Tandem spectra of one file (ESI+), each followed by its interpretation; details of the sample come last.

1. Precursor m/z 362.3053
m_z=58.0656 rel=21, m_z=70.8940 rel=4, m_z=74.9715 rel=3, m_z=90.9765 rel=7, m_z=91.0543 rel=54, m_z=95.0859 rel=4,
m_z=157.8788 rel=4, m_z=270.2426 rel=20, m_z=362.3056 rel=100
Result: Likely C[N+](C)(CCCCCCCCCCCCCC(=O)O)Cc1ccccc1 or a close isomer (C23H40NO2, [M]+). Likely class: Benzene and substituted derivatives. Confidence 0.75. RT = 301 s.
Chance of each structure for C23H40NO2 [M]+: C[N+](C)(CCCCCCCCCCCCCC(=O)O)Cc1ccccc1 (0.75); something else (0.25)
Peak assignments: 58.0656: C3H8N+; 91.0543: C7H7+; 95.0859: C7H11+; 270.2426: C16H32NO2+; 362.3056: precursor

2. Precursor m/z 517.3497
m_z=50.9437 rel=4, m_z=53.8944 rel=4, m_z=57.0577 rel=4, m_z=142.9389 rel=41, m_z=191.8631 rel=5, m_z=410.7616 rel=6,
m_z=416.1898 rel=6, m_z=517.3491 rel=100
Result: Ion formula probably C29H50NaO6+. This scan alone may not settle the call. RT = 302 s

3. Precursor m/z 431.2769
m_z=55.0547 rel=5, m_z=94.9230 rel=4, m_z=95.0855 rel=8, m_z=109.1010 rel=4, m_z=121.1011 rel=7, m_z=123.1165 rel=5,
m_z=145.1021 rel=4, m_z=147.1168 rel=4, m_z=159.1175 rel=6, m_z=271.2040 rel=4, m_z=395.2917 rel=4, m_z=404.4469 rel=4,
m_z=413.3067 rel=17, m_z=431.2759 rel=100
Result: Ion formula probably C24H40NaO5+. Confidence 0.55. RT = 303 s.
Peak assignments: 55.0547: C4H7+; 95.0855: C7H11+; 109.1010: C8H13+; 121.1011: C9H13+; 123.1165: C9H15+; 145.1021: C11H13+; 147.1168: C11H15+; 159.1175: C12H15+; 271.2040: C17H28NaO+; 431.2759: precursor

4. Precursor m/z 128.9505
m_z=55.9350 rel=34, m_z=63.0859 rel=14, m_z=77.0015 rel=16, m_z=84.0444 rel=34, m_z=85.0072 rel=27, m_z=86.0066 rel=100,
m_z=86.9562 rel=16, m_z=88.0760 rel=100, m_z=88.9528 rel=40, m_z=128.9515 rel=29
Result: Reads as inorganic or metal-containing ion. This scan alone may not settle the call. Confidence 0.78. RT = 303 s

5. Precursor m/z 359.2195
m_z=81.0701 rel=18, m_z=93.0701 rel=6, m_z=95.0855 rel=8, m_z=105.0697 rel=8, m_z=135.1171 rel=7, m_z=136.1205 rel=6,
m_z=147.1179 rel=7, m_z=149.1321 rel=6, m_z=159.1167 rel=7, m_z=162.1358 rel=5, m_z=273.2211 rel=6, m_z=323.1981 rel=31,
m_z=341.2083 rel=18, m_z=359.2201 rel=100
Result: Likely formula C20H32O4 ([M+Na]+, ion C20H32NaO4+). Confidence 0.84. RT = 304 s.
Chance of each structure for C20H32O4 [M+Na]+: Prostaglandin A1, CCCCCC(O)C=CC1C=CC(=O)C1CCCCCCC(=O)O (0.36); PGB1, CCCCCC(O)C=CC1=C(CCCCCCC(=O)O)C(=O)CC1 (0.09); CCCCCC(O)C=CC1CC(=O)C=C1CCCCCCC(=O)O (0.04); something else (0.51)
Peak assignments: 81.0701: C6H9+; 93.0701: C7H9+; 95.0855: C7H11+; 105.0697: C8H9+; 135.1171: C10H15+; 147.1179: C11H15+; 149.1321: C11H17+; 159.1167: C12H15+; 273.2211: C19H29O+; 341.2083: C20H30NaO3+; 359.2201: precursor

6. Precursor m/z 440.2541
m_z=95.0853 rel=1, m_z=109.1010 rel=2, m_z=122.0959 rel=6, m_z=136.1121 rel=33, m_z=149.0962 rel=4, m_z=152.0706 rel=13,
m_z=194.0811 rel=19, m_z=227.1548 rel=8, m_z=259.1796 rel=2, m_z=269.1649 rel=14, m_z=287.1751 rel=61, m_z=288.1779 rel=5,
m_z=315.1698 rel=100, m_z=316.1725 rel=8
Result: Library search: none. Candidate ion formulas, none certain: C25H34N3O4+, score 0.71. Top candidate: [M+H]+ of C25H33N3O4. Under C25H34N3O4+: fragments: 315.1698 C18H23N2O3+, 287.1751 C17H23N2O2+, 269.1649 C17H21N2O+, 227.1548 C15H19N2+, 194.0811 C10H12NO3+, 152.0706 C8H10NO2+, 149.0962 C10H13O+, 136.1121 C9H14N+, 122.0959 C8H12N+. RT = 304 s

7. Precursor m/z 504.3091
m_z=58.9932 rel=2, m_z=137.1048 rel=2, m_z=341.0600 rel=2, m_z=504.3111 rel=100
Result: Ion formula probably C27H47NNaO4S+. Another ion of the same compound would help confirm this. RT = 305 s

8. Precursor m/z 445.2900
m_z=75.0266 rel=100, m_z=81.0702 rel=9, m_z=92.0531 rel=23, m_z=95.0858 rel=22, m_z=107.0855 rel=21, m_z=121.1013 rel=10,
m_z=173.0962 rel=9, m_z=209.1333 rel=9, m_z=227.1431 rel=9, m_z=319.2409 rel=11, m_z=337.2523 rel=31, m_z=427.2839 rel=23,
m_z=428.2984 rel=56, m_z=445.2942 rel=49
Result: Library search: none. No confident formula. By mass alone: 121.1013 C9H13+, 107.0855 C8H11+, 95.0858 C7H11+, 81.0702 C6H9+. RT = 306 s

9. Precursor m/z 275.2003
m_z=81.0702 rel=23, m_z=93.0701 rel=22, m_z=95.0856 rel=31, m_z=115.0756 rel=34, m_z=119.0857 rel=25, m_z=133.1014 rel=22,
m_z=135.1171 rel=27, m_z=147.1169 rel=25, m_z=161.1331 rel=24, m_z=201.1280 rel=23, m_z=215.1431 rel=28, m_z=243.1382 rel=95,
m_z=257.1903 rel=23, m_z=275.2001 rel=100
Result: Composition C18H27O2+; not identified further. Confidence 1.00. RT = 307 s.
Peak assignments: 81.0702: C6H9+; 93.0701: C7H9+; 95.0856: C7H11+; 115.0756: C6H11O2+; 119.0857: C9H11+; 133.1014: C10H13+; 135.1171: C10H15+; 147.1169: C11H15+; 161.1331: C12H17+; 201.1280: C14H17O+; 215.1431: C15H19O+; 257.1903: C18H25O+; 275.2001: precursor

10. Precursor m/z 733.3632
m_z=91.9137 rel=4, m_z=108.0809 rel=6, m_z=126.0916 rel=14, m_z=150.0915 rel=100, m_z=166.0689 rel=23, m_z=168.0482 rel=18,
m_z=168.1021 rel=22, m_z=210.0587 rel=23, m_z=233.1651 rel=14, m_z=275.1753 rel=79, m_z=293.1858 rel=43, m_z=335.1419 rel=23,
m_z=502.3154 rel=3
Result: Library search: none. No confident formula. By mass alone: 150.0915 C9H12NO+, 126.0916 C7H12NO+, 108.0809 C7H10N+. RT = 308 s

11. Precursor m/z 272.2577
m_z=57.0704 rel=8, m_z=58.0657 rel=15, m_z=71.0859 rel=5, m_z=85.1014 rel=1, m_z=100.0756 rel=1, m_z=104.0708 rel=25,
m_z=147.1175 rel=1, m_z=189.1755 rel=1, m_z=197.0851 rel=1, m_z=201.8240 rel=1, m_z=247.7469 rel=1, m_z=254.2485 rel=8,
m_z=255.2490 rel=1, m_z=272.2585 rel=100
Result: Likely 2-(Dodecyldimethylammonio)acetate, CCCCCCCCCCCC[N+](C)(C)CC(=O)[O-] or a close isomer (C16H33NO2, [M+H]+). Likely class: Carboxylic acids and derivatives. Confidence 0.81. RT = 309 s.
Chance of each structure for C16H33NO2 [M+H]+: 2-(Dodecyldimethylammonio)acetate, CCCCCCCCCCCC[N+](C)(C)CC(=O)[O-] (0.81); something else (0.19)
Peak assignments: 57.0704: C4H9+; 58.0657: C3H8N+; 71.0859: C5H11+; 85.1014: C6H13+; 104.0708: C4H10NO2+; 254.2485: C16H32NO+; 272.2585: precursor

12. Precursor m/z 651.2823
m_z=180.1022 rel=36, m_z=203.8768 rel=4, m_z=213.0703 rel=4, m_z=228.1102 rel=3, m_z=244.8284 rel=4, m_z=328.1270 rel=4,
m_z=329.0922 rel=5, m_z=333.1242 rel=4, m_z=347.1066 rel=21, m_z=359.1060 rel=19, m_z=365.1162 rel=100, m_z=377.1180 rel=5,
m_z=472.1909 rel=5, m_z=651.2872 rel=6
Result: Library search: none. Candidate ion formulas, none certain: C40H40N2NaO5+, score 0.46. RT = 310 s

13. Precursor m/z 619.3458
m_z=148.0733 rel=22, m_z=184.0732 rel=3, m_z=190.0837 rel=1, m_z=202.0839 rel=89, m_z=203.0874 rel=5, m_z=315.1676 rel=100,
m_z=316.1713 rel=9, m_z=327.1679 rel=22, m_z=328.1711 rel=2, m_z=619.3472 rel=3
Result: Likely Stercobilinogen, CCC1C(=O)NC(Cc2[nH]c(Cc3[nH]c(CC4NC(=O)C(C)C4CC)c(C)c3CCC(=O)O)c(CCC(=O)O)c2C)C1C (C33H48N4O6, [M+Na]+). Confidence 0.77. RT = 311 s.
Chance of each structure for C33H48N4O6 [M+Na]+: Stercobilinogen, CCC1C(=O)NC(Cc2[nH]c(Cc3[nH]c(CC4NC(=O)C(C)C4CC)c(C)c3CCC(=O)O)c(CCC(=O)O)c2C)C1C (0.77); something else (0.23)
Peak assignments: 148.0733: C7H11NNaO+; 202.0839: C10H13NNaO2+; 619.3472: precursor

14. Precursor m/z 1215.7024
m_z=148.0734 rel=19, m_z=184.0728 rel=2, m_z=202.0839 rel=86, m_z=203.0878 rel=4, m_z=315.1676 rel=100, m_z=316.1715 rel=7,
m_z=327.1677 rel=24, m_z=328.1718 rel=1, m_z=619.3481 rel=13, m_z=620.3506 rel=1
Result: Ion formula probably C66H96N8NaO12+. Likely class: Tetrapyrroles and derivatives. Confidence 0.88. RT = 311 s.
Chance of each structure for C33H48N4O6 [2M+Na]+: Stercobilinogen, CCC1C(=O)NC(Cc2[nH]c(Cc3[nH]c(CC4NC(=O)C(C)C4CC)c(C)c3CCC(=O)O)c(CCC(=O)O)c2C)C1C (0.30); something else (0.70)
Peak assignments: 148.0734: C7H11NNaO+

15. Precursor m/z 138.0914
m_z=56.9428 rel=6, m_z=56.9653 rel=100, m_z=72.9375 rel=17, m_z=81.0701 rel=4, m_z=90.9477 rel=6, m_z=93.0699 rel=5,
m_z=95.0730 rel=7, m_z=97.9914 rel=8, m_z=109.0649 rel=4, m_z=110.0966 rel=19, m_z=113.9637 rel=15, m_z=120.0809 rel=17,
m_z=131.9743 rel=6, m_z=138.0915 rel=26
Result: Composition C8H12NO+; not identified further. Some main peaks are unassigned, so the spectrum may be mixed. RT = 312 s

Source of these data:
Species: Rattus norvegicus
Instrument: Q Exactive
Preparation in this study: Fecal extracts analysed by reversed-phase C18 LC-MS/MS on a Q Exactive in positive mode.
Setting: normal light-dark cycle
Treatment: prebiotic diet
Material: feces
Data set: ONR Primary - Rat - fecal
Repository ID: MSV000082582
